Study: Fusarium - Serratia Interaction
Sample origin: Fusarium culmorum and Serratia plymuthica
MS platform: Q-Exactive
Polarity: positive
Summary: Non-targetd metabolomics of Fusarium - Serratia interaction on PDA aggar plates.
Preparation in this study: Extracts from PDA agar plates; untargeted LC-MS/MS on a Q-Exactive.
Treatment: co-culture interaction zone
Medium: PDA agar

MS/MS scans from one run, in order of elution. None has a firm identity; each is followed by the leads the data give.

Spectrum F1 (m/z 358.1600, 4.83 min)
[84.0447, 3484] <C4H6NO+>
[85.0918, 315]
[86.0966, 3823] <C5H12N+>
[88.0395, 2651] <C3H6NO2+>
[102.0551, 450] <C4H8NO2+>
[116.0346, 1469] <C4H6NO3+>
[118.0863, 2544] <C5H12NO2+>
[129.0659, 2163] <C5H9N2O2+>
[131.9412, 359]
[132.1015, 341]
[134.0449, 10000] <C4H8NO4+>
[144.0808, 2098] <C10H10N+>
[169.1345, 457] <C9H17N2O+>
[195.0762, 467] <C9H11N2O3+>
[197.1285, 8447] <C10H17N2O2+>
[213.0884, 482] <C9H13N2O4+>
[221.7623, 337]
[223.1917, 345]
[225.1249, 488] <C11H17N2O3+>
[238.2805, 413]
[269.0380, 348]
[280.3512, 443]
[335.0865, 538]
[356.1843, 357]
Interpretation: Likely formula C15H23N3O7 ([M+H]+, ion C15H24N3O7+).
Structure candidates, most likely first: CC(C)CC(NC(=O)C1CCC(=O)N1)C(=O)NC(CC(=O)O)C(=O)O as [M+H]+ (in silico) (0.16) | Glu-Leu-Asp, CC(C)CC(NC(=O)C(N)CCC(=O)O)C(=O)NC(CC(=O)O)C(=O)O as [M+H-H2O]+ (0.04) | not listed (0.80)

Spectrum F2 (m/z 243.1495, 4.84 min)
[86.0968, 371]
[93.0700, 434] <C7H9+>
[98.0605, 366]
[102.0915, 630] <C5H12NO+>
[121.0649, 10000] <C8H9O+>
[123.0918, 2410] <C7H11N2+>
[123.1169, 324]
[129.0660, 239]
[193.1391, 889]
[197.1285, 848]
[202.1079, 502]
[225.1244, 329]
[243.1496, 2089] <C15H19N2O+ precursor>
Interpretation: Likely formula C15H18N2O ([M+H]+, ion C15H19N2O+).

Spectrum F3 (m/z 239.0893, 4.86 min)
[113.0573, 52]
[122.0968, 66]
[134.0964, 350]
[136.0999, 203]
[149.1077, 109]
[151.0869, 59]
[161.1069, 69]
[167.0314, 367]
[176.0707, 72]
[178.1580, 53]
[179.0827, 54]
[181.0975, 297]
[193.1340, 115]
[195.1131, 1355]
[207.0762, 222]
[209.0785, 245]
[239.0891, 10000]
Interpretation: Ion formula probably C10H16NaO5+. This ion alone may not settle the call.

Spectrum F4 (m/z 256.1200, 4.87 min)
[84.9599, 950]
[97.0662, 240]
[124.0394, 8452] <C6H6NO2+>
[142.0496, 343] <C6H8NO3+>
[158.9277, 580]
[168.0654, 362] <C8H10NO3+>
[174.8775, 252]
[176.9384, 384]
[192.1021, 2986] <C11H14NO2+>
[204.9328, 339]
[210.0759, 534] <C10H12NO4+>
[210.1132, 1067] <C11H16NO3+>
[214.9176, 288]
[215.0220, 277]
[228.0868, 317]
[232.9285, 2238]
[238.0703, 331]
[238.1077, 8052] <C12H16NO4+>
[250.9385, 603]
[256.1182, 10000] <C12H18NO5+ precursor>
Interpretation: Likely formula C12H17NO5 ([M+H]+, ion C12H18NO5+).

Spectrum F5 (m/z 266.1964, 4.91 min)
[85.0649, 4375] <C5H9O+>
[105.0704, 224]
[113.0598, 7349] <C6H9O2+>
[131.0704, 10000] <C6H11O3+>
[203.1278, 2720] <C10H19O4+>
Interpretation: Likely formula C12H24O5 ([M+NH4]+, ion C12H28NO5+).

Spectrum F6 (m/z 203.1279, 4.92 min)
[85.0650, 10000] <C5H9O+>
[95.0493, 566] <C6H7O+>
[113.0598, 8779] <C6H9O2+>
[131.0704, 2617] <C6H11O3+>
Interpretation: Ion formula probably C10H19O4+.

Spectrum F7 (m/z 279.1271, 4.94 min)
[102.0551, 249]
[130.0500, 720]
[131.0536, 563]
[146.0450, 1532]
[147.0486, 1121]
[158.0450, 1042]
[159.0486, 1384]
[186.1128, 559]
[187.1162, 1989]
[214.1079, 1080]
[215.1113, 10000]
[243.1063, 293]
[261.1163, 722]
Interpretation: Ion formula probably C11H20NO7+. The selected precursor is its M+1 isotope peak.

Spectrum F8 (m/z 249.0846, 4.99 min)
[111.0049, 373] <C3H4NaO3+>
[161.0689, 3865] <C7H10N2NaO+>
[231.1131, 313]
[249.0850, 10000] <C10H14N2NaO4+ precursor>
Interpretation: Likely formula C10H14N2O4 ([M+Na]+, ion C10H14N2NaO4+).
